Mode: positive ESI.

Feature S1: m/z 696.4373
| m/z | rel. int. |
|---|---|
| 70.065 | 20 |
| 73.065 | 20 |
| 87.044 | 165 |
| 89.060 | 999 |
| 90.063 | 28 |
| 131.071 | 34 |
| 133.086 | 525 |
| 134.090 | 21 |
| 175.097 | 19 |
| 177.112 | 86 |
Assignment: [M+NH4]+ of C30H62O16, probably HO-PEG15-OH, OCCOCCOCCOCCOCCOCCOCCOCCOCCOCCOCCOCCOCCOCCOCCO. Likely class: Organooxygen compounds. tR 174 s.
Possible structures for C30H62O16 [M+NH4]+ (probability): HO-PEG15-OH, OCCOCCOCCOCCOCCOCCOCCOCCOCCOCCOCCOCCOCCOCCOCCO, p=0.89; none of these, p=0.11
Fragment ions: 177.112 C8H17O4+; 133.086 C6H13O3+; 89.060 C4H9O2+; 87.044 C4H7O2+

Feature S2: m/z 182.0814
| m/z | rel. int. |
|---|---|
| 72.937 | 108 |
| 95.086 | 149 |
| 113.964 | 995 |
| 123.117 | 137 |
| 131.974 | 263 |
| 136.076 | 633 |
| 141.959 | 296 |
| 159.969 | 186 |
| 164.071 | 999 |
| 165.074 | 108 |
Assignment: Ion C9H12NO3+, likely [M+H]+ of C9H11NO3; structure open. Much of the strong signal is not assigned to this ion. tR 175 s.

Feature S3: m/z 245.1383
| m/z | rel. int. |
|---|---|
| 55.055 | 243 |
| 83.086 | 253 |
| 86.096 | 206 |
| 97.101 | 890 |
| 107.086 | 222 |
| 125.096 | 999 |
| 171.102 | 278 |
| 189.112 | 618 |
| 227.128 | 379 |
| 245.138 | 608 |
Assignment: Precursor loses H2O to 227.128, C6H10O5 to 83.086. Low-mass fragments fit 171.102 C9H15O3+, 125.096 C8H13O+, 107.086 C8H11+, 97.101 C7H13+, 86.096 C5H12N+, 83.086 C6H11+, 55.055 C4H7+. Often a marker: 86.096 (leucine or isoleucine immonium); isomers are possible. No confident formula. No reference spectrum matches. tR 175 s.

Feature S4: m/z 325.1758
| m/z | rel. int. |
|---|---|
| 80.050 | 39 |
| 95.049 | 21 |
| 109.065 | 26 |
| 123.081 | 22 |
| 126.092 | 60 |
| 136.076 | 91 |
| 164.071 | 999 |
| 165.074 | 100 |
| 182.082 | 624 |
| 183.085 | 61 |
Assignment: Ion formula probably C16H25N2O5+. This ion alone may not settle the call. tR 176 s.
Fragment ions: 182.082 C9H12NO3+; 164.071 C9H10NO2+; 136.076 C8H10NO+; 126.092 C7H12NO+

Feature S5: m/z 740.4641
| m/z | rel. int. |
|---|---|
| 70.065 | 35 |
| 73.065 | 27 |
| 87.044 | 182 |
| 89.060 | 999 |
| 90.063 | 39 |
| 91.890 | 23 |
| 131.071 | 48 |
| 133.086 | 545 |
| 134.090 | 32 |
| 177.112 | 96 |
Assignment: [M+NH4]+ of C32H66O17, probably HO-PEG16-OH, OCCOCCOCCOCCOCCOCCOCCOCCOCCOCCOCCOCCOCCOCCOCCOCCO. tR 177 s.
Possible structures for C32H66O17 [M+NH4]+ (probability): HO-PEG16-OH, OCCOCCOCCOCCOCCOCCOCCOCCOCCOCCOCCOCCOCCOCCOCCOCCO, p=0.83; none of these, p=0.17
Fragment ions: 177.112 C8H17O4+; 133.086 C6H13O3+; 131.071 C6H11O3+; 89.060 C4H9O2+; 87.044 C4H7O2+

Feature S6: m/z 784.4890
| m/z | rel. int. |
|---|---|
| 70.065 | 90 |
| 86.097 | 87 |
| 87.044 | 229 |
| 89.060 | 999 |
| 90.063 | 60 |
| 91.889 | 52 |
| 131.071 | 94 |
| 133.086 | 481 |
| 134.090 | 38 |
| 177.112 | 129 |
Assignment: [M+NH4]+ of C34H70O18, probably HO-PEG17-OH, OCCOCCOCCOCCOCCOCCOCCOCCOCCOCCOCCOCCOCCOCCOCCOCCOCCO. tR 180 s.
Possible structures for C34H70O18 [M+NH4]+ (probability): HO-PEG17-OH, OCCOCCOCCOCCOCCOCCOCCOCCOCCOCCOCCOCCOCCOCCOCCOCCOCCO, p=0.85; none of these, p=0.15
Fragment ions: 177.112 C8H17O4+; 133.086 C6H13O3+; 131.071 C6H11O3+; 89.060 C4H9O2+; 87.044 C4H7O2+

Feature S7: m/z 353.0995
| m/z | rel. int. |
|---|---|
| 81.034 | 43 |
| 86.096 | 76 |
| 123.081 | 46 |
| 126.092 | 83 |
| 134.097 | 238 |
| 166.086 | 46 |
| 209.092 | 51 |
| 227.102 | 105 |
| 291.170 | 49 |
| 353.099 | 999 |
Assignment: Low-mass fragments fit 134.097 C9H12N+, 126.092 C7H12NO+, 123.081 C8H11O+, 86.096 C5H12N+, 81.034 C5H5O+. Often a marker: 86.096 (leucine or isoleucine immonium); isomers are possible. No confident formula. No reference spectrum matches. tR 180 s.

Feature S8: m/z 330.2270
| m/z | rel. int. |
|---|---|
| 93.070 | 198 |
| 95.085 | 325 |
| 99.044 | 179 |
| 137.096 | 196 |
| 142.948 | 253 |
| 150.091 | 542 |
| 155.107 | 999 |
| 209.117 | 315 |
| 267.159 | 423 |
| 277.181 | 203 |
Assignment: Ion formula probably C17H32NO5+. tR 182 s.
Fragment ions: 277.181 C17H25O3+; 267.159 C15H23O4+; 155.107 C9H15O2+; 150.091 C9H12NO+; 137.096 C9H13O+; 99.044 C5H7O2+; 95.085 C7H11+; 93.070 C7H9+

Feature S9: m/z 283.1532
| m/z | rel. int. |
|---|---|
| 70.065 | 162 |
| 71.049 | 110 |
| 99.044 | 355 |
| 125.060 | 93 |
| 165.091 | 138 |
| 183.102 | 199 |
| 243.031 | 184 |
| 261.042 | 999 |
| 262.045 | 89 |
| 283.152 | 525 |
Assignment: Low-mass fragments fit 165.091 C10H13O2+, 125.060 C7H9O2+, 99.044 C5H7O2+, 71.049 C4H7O+, 70.065 C4H8N+. Often a marker: 70.065 (proline immonium); isomers are possible. No confident formula. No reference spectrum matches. tR 182 s.

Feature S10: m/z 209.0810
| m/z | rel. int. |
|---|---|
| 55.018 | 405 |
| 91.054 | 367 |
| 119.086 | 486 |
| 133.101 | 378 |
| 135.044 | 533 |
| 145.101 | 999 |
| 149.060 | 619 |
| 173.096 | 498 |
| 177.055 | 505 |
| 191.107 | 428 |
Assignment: The ion is C11H13O4+. tR 183 s.
Possible structures (probability): Genipin, COC(=O)C1=COC(O)C2C(CO)=CCC12 as [M+H-H2O]+, p=0.30; dimethyl bicyclo[2.2.1]hepta-2,5-diene-2,3-dicarboxylate, COC(=O)C1=C(C(=O)OC)C2C=CC1C2 as [M+H]+, p=0.05; COC(=O)C=CC#CC=CCC(=O)OC as [M+H]+ (in silico), p=0.05; COC(=O)C1=CC2CC1C=C2C(=O)OC as [M+H]+, p=0.05; none of these, p=0.55
Fragment ions: 177.055 C10H9O3+; 149.060 C9H9O2+; 135.044 C8H7O2+; 119.086 C9H11+; 91.054 C7H7+; 55.018 C3H3O+

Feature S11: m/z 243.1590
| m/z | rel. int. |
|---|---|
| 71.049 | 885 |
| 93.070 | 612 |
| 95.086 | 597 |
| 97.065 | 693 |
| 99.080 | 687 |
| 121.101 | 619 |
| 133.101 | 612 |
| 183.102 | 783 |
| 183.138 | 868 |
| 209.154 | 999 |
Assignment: Precursor loses C2H4O2 to 183.138. Low-mass fragments fit 121.101 C9H13+, 99.080 C6H11O+, 97.065 C6H9O+, 95.086 C7H11+, 93.070 C7H9+, 71.049 C4H7O+. No confident formula. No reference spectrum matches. tR 184 s.

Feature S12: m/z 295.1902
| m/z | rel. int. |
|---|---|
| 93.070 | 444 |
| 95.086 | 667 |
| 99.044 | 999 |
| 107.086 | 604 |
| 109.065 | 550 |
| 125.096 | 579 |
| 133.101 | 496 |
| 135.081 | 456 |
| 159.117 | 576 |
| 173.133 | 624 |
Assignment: Ion C17H27O4+, likely [M+H]+ of C17H26O4; structure open. tR 184 s.
Fragment ions: 173.133 C13H17+; 159.117 C12H15+; 135.081 C9H11O+; 133.101 C10H13+; 125.096 C8H13O+; 109.065 C7H9O+; 107.086 C8H11+; 99.044 C5H7O2+; 95.086 C7H11+; 93.070 C7H9+

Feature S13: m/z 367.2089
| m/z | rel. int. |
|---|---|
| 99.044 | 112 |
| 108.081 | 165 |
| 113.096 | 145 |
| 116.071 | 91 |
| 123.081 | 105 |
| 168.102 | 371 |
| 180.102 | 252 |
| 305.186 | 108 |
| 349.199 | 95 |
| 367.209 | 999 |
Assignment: Precursor loses H2O to 349.199. Low-mass fragments fit 123.081 C8H11O+, 116.071 C5H10NO2+, 113.096 C7H13O+, 108.081 C7H10N+, 99.044 C5H7O2+. No confident formula. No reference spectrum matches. tR 184 s.

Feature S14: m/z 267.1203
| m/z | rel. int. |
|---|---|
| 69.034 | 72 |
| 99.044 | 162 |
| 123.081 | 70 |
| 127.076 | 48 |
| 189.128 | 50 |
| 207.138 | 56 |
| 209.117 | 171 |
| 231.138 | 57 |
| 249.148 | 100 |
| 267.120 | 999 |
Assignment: Ion C12H20NaO5+, likely [M+Na]+ of C12H20O5; structure open. tR 187 s.
Fragment ions: 267.120 precursor; 209.117 C12H17O3+; 127.076 C7H11O2+; 123.081 C8H11O+; 99.044 C5H7O2+; 69.034 C4H5O+

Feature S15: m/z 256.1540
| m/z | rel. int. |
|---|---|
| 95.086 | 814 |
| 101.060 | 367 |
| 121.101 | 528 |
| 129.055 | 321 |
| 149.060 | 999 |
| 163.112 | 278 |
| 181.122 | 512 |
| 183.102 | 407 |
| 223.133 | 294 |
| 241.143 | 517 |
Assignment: Ion C13H22NO4+, likely [M+NH4]+ of C13H18O4; structure open. tR 191 s.
Possible structures for C13H18O4 [M+NH4]+ (probability): 2-(2-ethoxyethoxy)ethyl benzoate, CCOCCOCCOC(=O)c1ccccc1, p=0.22; none of these, p=0.78
Fragment ions: 183.102 C10H15O3+; 181.122 C11H17O2+; 163.112 C11H15O+; 129.055 C6H9O3+; 121.101 C9H13+; 101.060 C5H9O2+; 95.086 C7H11+

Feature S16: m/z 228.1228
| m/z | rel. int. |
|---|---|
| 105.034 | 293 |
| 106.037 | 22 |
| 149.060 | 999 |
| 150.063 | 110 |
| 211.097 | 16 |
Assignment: [M+NH4]+ of C11H14O4, probably 2-(2-Hydroxyethoxy)ethyl benzoate, O=C(OCCOCCO)c1ccccc1. tR 192 s.
Possible structures for C11H14O4 [M+NH4]+ (probability): 2-(2-Hydroxyethoxy)ethyl benzoate, O=C(OCCOCCO)c1ccccc1, p=0.82; none of these, p=0.18
Fragment ions: 149.060 C9H9O2+; 105.034 C7H5O+ benzoyl

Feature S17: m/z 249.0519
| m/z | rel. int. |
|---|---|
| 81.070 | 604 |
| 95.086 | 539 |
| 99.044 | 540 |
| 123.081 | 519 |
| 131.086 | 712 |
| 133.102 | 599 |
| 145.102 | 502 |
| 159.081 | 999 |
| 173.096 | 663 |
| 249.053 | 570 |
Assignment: Ion formula probably C11H14KO4+. This scan alone may not settle the call. tR 192 s.
Fragment ions: 249.053 precursor; 159.081 C11H11O+; 131.086 C10H11+; 123.081 C8H11O+; 99.044 C5H7O2+; 95.086 C7H11+; 81.070 C6H9+

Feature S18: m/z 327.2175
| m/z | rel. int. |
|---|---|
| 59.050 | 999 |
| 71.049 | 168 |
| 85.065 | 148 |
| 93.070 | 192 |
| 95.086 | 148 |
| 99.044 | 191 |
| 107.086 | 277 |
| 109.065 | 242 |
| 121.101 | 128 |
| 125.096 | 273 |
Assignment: Ion C18H31O5+, likely [M+H]+ of C18H30O5; structure open. tR 192 s.
Fragment ions: 125.096 C8H13O+; 121.101 C9H13+; 109.065 C7H9O+; 107.086 C8H11+; 99.044 C5H7O2+; 95.086 C7H11+; 93.070 C7H9+; 85.065 C5H9O+; 71.049 C4H7O+; 59.050 C3H7O+

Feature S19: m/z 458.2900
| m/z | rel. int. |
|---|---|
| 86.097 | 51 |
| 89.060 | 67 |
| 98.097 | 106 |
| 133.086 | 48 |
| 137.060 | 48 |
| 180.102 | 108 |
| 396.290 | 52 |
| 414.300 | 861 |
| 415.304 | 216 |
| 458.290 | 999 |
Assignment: Ion formula probably C27H40NO5+. tR 195 s.
Fragment ions: 458.290 precursor; 414.300 C26H40NO3+; 396.290 C26H38NO2+; 180.102 C10H14NO2+; 137.060 C8H9O2+; 98.097 C6H12N+; 86.097 C5H12N+

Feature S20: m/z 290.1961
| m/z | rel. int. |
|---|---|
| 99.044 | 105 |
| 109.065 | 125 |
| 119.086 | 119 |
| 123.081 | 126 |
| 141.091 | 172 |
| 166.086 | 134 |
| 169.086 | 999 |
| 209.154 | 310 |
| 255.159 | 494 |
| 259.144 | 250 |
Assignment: Ion C14H28NO5+, likely [M+NH4]+ of C14H24O5; structure open. tR 197 s.

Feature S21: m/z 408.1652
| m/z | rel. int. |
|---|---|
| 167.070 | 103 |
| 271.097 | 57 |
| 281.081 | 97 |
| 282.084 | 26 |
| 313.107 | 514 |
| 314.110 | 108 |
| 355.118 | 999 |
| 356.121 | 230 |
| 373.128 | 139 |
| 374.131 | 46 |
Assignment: [M+NH4]+ of C20H22O8; best candidate, uncertain: COc1cc(CCC(=O)O)cc(-c2cc(CCC(=O)O)cc(OC)c2O)c1O. tR 197 s.
Possible structures for C20H22O8 [M+NH4]+ (probability): COc1cc(CCC(=O)O)cc(-c2cc(CCC(=O)O)cc(OC)c2O)c1O, p=0.64; none of these, p=0.36
Fragment ions: 373.128 C20H21O7+; 355.118 C20H19O6+; 313.107 C18H17O5+; 281.081 C17H13O4+; 271.097 C16H15O4+; 167.070 C9H11O3+

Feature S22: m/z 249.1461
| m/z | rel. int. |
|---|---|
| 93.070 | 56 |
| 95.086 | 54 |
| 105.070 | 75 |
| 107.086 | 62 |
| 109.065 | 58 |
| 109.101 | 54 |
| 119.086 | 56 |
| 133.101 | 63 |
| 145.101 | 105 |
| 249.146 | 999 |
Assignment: Low-mass fragments fit 109.101 C8H13+, 109.065 C7H9O+, 107.086 C8H11+, 95.086 C7H11+, 93.070 C7H9+. No confident formula. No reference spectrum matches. tR 200 s.

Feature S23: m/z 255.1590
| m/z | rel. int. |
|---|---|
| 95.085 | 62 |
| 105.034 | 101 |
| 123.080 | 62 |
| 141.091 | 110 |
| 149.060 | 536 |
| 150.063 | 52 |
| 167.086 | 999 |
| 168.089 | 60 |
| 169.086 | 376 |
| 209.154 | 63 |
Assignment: Ion C14H23O4+, likely [M+H]+ of C14H22O4; structure open. tR 200 s.
Fragment ions: 209.154 C13H21O2+; 169.086 C9H13O3+; 167.086 C13H11+; 141.091 C8H13O2+; 123.080 C8H11O+; 105.034 C7H5O+; 95.085 C7H11+

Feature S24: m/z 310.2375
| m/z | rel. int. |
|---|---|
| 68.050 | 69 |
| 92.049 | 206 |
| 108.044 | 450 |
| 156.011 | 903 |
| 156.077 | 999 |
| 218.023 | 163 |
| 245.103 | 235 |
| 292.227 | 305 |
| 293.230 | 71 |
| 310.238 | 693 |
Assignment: Ion formula probably C18H32NO3+. This ion alone may not settle the call. tR 200 s.

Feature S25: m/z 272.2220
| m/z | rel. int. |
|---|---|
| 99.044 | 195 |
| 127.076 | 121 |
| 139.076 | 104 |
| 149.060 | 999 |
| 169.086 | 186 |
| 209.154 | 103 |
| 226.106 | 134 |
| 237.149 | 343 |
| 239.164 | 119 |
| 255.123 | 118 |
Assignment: Ion formula probably C15H30NO3+. tR 201 s.

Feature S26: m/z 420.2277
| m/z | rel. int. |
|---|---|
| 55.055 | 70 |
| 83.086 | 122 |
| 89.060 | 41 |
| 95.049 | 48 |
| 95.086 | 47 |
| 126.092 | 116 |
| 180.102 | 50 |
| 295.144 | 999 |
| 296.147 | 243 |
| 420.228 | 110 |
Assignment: Ion formula probably C25H30N3O3+. tR 201 s.
Fragment ions: 420.228 precursor; 295.144 C18H19N2O2+; 180.102 C10H14NO2+; 126.092 C7H12NO+; 95.086 C7H11+; 95.049 C6H7O+; 83.086 C6H11+; 55.055 C4H7+

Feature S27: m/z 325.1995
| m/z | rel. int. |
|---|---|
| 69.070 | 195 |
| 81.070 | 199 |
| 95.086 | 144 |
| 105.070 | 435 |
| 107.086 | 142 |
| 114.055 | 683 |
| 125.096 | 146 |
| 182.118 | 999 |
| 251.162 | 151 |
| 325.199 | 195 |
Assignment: Low-mass fragments fit 125.096 C8H13O+, 114.055 C5H8NO2+, 107.086 C8H11+, 105.070 C8H9+, 95.086 C7H11+, 81.070 C6H9+, 69.070 C5H9+. No confident formula. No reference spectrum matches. tR 202 s.

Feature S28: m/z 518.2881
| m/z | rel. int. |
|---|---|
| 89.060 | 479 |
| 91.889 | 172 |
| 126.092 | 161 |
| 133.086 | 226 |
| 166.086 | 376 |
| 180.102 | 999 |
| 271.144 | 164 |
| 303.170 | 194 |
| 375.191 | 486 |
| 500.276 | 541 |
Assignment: Low-mass fragments fit 166.086 C9H12NO2+, 133.086 C6H13O3+, 126.092 C7H12NO+, 89.060 C4H9O2+. Often a marker: 133.086 (polyethylene glycol unit), 89.060 (polyethylene glycol unit); isomers are possible. No confident formula. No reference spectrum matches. tR 203 s.

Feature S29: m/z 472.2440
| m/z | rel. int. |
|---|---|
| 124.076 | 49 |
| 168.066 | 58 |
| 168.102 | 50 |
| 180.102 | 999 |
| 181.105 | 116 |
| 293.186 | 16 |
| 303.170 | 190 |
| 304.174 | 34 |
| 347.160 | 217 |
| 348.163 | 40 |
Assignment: Ion formula probably C25H34N3O6+. This scan alone may not settle the call. tR 204 s.
Fragment ions: 347.160 C18H23N2O5+; 303.170 C17H23N2O3+; 180.102 C10H14NO2+; 168.102 C9H14NO2+; 168.066 C8H10NO3+; 124.076 C7H10NO+

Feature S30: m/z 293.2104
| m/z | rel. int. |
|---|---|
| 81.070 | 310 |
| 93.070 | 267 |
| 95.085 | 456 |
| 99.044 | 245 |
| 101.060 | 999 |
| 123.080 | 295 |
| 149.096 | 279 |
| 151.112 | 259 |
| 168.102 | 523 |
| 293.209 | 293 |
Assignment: Ion C18H29O3+, likely [M+H]+ of C18H28O3; structure open. tR 205 s.
Fragment ions: 293.209 precursor; 151.112 C10H15O+; 149.096 C10H13O+; 123.080 C8H11O+; 101.060 C5H9O2+; 99.044 C5H7O2+; 95.085 C7H11+; 93.070 C7H9+; 81.070 C6H9+

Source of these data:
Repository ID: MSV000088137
